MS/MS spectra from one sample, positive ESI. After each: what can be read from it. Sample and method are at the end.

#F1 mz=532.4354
68.0753 1
77.9137 1
81.0691 2
93.0692 2
101.8555 1
105.0689 2
107.0845 3
109.0632 1
109.1013 1
119.0851 6 C9H11+
121.1003 2
123.0788 1
123.1167 2
133.1012 14 C10H13+
135.1166 25 C10H15+
161.1312 3
175.1481 67 C13H19+
193.1585 100 C13H21O+
201.1612 4
224.1690 1
232.2038 1
277.2140 1
363.1659 2
364.0389 2
375.1709 7
520.1212 1
525.9073 2
Interpretation: Ion C33H58NO4+, likely [M+NH4]+ of C33H54O4; structure open. Estimated probability 0.78. Retention time: 1298 s.

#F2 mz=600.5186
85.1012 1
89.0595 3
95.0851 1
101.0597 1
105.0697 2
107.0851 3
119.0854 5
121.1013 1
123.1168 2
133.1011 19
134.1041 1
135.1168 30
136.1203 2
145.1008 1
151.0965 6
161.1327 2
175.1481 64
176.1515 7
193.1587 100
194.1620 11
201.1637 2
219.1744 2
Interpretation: Candidate ion formulas, none certain: C35H70NO6+ (85% of fragment height). The first would be C35H66O6 as [M+NH4]+. Assuming C35H70NO6+: peaks explained: 193.1587 C13H21O+, 175.1481 C13H19+, 151.0965 C6H15O4+, 135.1168 C10H15+, 133.1011 C10H13+, 119.0854 C9H11+. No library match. Retention time: 1306 s.

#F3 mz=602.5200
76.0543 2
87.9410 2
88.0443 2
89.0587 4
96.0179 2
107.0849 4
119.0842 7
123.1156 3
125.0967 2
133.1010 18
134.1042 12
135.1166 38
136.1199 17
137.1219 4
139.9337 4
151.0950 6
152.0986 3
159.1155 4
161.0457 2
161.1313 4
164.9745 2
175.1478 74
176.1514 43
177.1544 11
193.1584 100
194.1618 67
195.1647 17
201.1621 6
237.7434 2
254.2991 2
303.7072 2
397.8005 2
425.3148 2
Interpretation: Low-mass fragments fit 135.1166 C10H15+, 133.1010 C10H13+. No formula scored well. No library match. Retention time: 1309 s.

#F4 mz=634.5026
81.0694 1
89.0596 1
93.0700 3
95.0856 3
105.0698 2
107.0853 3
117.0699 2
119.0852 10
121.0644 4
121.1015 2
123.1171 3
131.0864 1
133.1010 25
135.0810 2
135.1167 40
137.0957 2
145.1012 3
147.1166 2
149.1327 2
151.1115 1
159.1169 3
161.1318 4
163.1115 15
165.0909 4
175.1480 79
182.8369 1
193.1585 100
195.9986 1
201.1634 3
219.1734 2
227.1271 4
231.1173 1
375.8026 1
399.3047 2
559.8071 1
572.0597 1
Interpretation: Candidate ion formulas, none certain: C38H68NO6+ (98% of fragment height). The first would be C38H64O6 as [M+NH4]+. Assuming C38H68NO6+: peaks explained: 193.1585 C13H21O+, 175.1480 C13H19+, 165.0909 C10H13O2+, 163.1115 C11H15O+, 161.1318 C12H17+, 135.1167 C10H15+, 133.1010 C10H13+, 121.0644 C8H9O+, 119.0852 C9H11+. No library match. Retention time: 1313 s.

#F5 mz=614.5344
71.0853 2
85.1009 2
89.0595 3
93.0700 1
95.0854 1
105.0697 2
107.0852 3
119.0854 7 C9H11+
123.1165 2
133.1011 19 C10H13+
134.1041 2
135.1168 32 C10H15+
136.1203 4
137.0963 1
151.0965 5 C6H15O4+
161.1323 2
175.1481 68 C13H19+
176.1515 10
193.1587 100 C13H21O+
194.1620 15
201.1632 2
219.1738 1
Interpretation: Best ion formula, uncertain: C36H72NO6+. Estimated probability 0.58. Retention time: 1323 s.

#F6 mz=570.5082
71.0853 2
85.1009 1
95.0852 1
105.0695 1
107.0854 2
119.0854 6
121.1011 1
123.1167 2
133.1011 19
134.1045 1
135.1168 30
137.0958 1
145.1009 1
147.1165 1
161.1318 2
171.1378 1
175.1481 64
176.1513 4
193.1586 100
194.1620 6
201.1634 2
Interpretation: Candidate ion formulas, none certain: C34H68NO5+ (89% of fragment height). The first would be C34H64O5 as [M+NH4]+. Assuming C34H68NO5+: fragment formulas: 193.1586 C13H21O+, 175.1481 C13H19+, 135.1168 C10H15+, 133.1011 C10H13+, 119.0854 C9H11+. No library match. Retention time: 1328 s.

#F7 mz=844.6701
58.0445 5
58.8913 5
85.1004 18 C6H13+
87.0434 13 C4H7O2+
89.0594 100
114.1383 5
117.0903 9 C6H13O2+
122.0992 6
130.0846 6
131.0697 6 C6H11O3+
133.0854 57
149.8642 5
153.9777 5
177.1116 12
299.1817 5
331.0024 5
341.8607 5
382.3363 5
384.4591 6
392.3291 5 C28H42N+
400.0034 6
436.6614 5
466.1694 6
629.3549 5
647.4533 6
688.8984 6
776.0967 6
Interpretation: Best ion formula, uncertain: C44H94NO13+. Likely class: Organooxygen compounds. Estimated probability 0.62. Retention time: 1335 s.

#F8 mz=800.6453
58.0167 5
85.1007 15 C6H13+
87.0435 6 C4H7O2+
89.0594 100
97.1010 7 C7H13+
107.0698 5 C4H11O3+
107.1030 5
117.0903 10 C6H13O2+
119.8999 6
133.0859 60
175.1473 8 C13H19+
268.7644 6
373.2798 6
388.8433 5
427.9068 6
434.4837 6
549.7952 6
599.8220 6
721.6304 6
Interpretation: Best ion formula, uncertain: C42H90NO12+. Estimated probability 0.51. Retention time: 1336 s.

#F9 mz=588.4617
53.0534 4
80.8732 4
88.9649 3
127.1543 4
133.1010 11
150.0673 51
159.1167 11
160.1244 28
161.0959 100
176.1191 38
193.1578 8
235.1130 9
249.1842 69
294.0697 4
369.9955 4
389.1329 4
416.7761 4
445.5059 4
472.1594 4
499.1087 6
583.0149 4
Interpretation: Candidate ion formulas, none certain: C36H62NO5+ (65% of fragment height). Assuming C36H62NO5+: fragments: 249.1842 C16H25O2+, 193.1578 C13H21O+, 161.0959 C11H13O+, 159.1167 C12H15+, 133.1010 C10H13+. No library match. Retention time: 1358 s.

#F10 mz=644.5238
52.0101 3
54.0296 3
68.0907 3
68.8991 4
77.9331 3
82.0699 3
95.0850 4
106.9373 3
109.1007 10 C8H13+
119.0855 3
121.1014 4
123.1165 11 C9H15+
147.1163 5 C11H15+
149.1320 7 C11H17+
150.1346 4
173.1321 4
189.1632 6 C14H21+
190.9183 4
203.1791 12 C15H23+
205.1947 28 C15H25+
225.9025 4
229.1946 28 C17H25+
247.2052 100 C17H27O+
263.2361 8 C18H31O+
269.2251 6 C20H29+
287.2361 12 C20H31O+
305.2471 17 C20H33O2+
572.5247 4
603.4755 3
Interpretation: Ion C40H70NO5+, likely [M+NH4]+ of C40H66O5; structure open. Estimated probability 0.73. Retention time: 1414 s.

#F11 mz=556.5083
59.0230 5
84.0805 6
93.0693 8 C7H9+
95.0847 6 C7H11+
105.0690 17 C8H9+
107.0851 11 C8H11+
109.1004 6 C8H13+
119.0853 19 C9H11+
121.1003 9 C9H13+
123.1160 5 C9H15+
128.0763 5
131.0845 12 C10H11+
133.1008 31 C10H13+
135.1167 44 C10H15+
145.1011 45 C11H13+
147.1159 6 C11H15+
149.1315 13 C11H17+
151.1101 6
159.1169 30 C12H15+
161.1324 72 C12H17+
173.1311 9
175.1481 64 C13H19+
193.1582 31 C13H21O+
201.1637 100 C15H21+
216.8720 5
218.1906 43 C15H24N+
219.1736 12 C15H23O+
236.2006 71 C15H26NO+
308.9702 5
321.3129 10
338.3399 9
350.3417 26 C23H44NO+
364.3577 5 C24H46NO+
405.8946 6
406.4032 6 C27H52NO+
507.3028 5
Interpretation: Best ion formula, uncertain: C37H66NO2+. Estimated probability 0.59. Retention time: 1427 s.

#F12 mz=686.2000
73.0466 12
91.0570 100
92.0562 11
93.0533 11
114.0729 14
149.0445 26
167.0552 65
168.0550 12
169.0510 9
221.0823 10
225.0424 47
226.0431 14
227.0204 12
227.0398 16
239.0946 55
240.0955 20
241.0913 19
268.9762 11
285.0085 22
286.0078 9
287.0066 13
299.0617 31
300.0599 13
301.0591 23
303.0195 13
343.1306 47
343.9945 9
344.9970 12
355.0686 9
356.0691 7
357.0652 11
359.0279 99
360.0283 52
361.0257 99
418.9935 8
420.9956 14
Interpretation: Low-mass fragments fit 168.0550 C10H6N3+, 149.0445 C5H9O5+. No formula scored well. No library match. Retention time: 1477 s.

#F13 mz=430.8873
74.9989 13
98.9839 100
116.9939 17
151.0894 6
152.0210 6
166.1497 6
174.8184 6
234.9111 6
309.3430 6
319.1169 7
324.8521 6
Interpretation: Reads as inorganic or metal-containing ion. Estimated probability 0.80. Retention time: 1523 s.

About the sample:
Source given for the study: environmental samples
MS platform: Q Exactive
Preparation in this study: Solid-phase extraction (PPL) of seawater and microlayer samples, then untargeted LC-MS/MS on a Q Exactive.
Material: filter
Extract: solid-phase extraction (PPL)
Setting: seaspray mesocosm
Data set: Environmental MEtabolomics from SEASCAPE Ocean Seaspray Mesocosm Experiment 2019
